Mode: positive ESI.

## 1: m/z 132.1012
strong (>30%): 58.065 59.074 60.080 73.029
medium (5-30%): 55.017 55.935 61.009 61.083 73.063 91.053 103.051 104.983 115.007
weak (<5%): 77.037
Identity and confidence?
C6H14NO2+; most likely C6H13NO2 as [M+H]+. No structure assigned. (p = 0.86). Retention 85 s.
Peak formulas, by exact mass: 73.063 C4H9O+; 73.029 C3H5O2+; 60.080 C3H10N+; 58.065 C3H8N+; 55.017 C3H3O+
Ranked candidates for C6H13NO2 [M+H]+: Beta-alanine betaine, C[N+](C)(C)CCC(=O)[O-]: 0.54; not listed: 0.46

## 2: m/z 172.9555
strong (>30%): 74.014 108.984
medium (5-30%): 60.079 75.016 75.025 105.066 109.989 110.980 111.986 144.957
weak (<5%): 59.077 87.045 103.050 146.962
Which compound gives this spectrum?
Tentative composition C7H3Cl2O+. Possibly formed in the source. (p = 0.78). Retention 87 s.

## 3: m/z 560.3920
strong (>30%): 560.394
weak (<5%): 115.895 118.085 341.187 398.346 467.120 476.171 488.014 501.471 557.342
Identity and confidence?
Composition C33H54NO6+; not identified further. This scan alone may not settle the call. Retention 89 s.

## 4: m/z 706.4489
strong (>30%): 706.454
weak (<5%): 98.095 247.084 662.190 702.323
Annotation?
Tentative composition C39H64NO10+. This scan alone may not settle the call. (p = 0.69). Retention 88 s.
Peak formulas, by exact mass: 706.454 precursor; 98.095 C6H12N+
Ranked candidates for C39H63NO10 [M+H]+: beta-Chaconine, CC1CCC2C(C)C3C(CC4C5CC=C6CC(OC7OC(CO)C(O)C(O)C7OC7OC(C)C(O)C(O)C7O)CCC6(C)C5CCC43C)N2C1: 0.26; beta2-Chaconine, CC1CCC2C(C)C3C(CC4C5CC=C6CC(OC7OC(CO)C(OC8OC(C)C(O)C(O)C8O)C(O)C7O)CCC6(C)C5CCC43C)N2C1: 0.09; not listed: 0.65

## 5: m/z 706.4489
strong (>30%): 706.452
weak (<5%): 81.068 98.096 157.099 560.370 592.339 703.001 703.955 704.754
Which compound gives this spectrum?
Tentative composition C39H64NO10+. This scan alone may not settle the call. (p = 0.69). Retention 88 s.
Peak formulas, by exact mass: 706.452 precursor; 560.370 C36H50NO4+; 157.099 C12H13+; 98.096 C6H12N+
Ranked candidates for C39H63NO10 [M+H]+: beta-Chaconine, CC1CCC2C(C)C3C(CC4C5CC=C6CC(OC7OC(CO)C(O)C(O)C7OC7OC(C)C(O)C(O)C7O)CCC6(C)C5CCC43C)N2C1: 0.26; beta2-Chaconine, CC1CCC2C(C)C3C(CC4C5CC=C6CC(OC7OC(CO)C(OC8OC(C)C(O)C(O)C8O)C(O)C7O)CCC6(C)C5CCC43C)N2C1: 0.09; not listed: 0.65

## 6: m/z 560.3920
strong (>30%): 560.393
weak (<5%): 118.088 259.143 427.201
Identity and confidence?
Tentative composition C33H54NO6+. This scan alone may not settle the call. Retention 89 s.

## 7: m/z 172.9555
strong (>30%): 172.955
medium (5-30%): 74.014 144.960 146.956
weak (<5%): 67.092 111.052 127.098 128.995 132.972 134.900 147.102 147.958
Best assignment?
Tentative composition C7H3Cl2O+. Possibly formed in the source. Retention 87 s.

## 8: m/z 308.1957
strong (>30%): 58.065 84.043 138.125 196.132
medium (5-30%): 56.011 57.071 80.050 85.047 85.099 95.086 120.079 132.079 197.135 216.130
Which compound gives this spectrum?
C16H26N3O3+; most likely C16H25N3O3 as [M+H]+. No structure assigned. (p = 0.84). Retention 88 s.
Peak formulas, by exact mass: 196.132 C11H18NO2+; 132.079 C9H10N+; 120.079 C8H10N+; 95.086 C7H11+; 84.043 C4H6NO+; 80.050 C5H6N+; 58.065 C3H8N+; 57.071 C4H9+

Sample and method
Organism or sample type: Antarctic bacteria
MS platform: Agilent QTOF
Preparation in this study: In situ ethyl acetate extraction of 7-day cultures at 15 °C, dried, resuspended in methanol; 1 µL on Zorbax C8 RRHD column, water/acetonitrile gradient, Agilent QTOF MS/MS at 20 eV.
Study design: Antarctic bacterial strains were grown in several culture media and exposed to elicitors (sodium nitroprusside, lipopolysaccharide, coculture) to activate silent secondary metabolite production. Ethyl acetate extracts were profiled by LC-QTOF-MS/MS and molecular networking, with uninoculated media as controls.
Sample metadata: medium: ISP4; treatment: sodium nitroprusside (SNP)
Dataset: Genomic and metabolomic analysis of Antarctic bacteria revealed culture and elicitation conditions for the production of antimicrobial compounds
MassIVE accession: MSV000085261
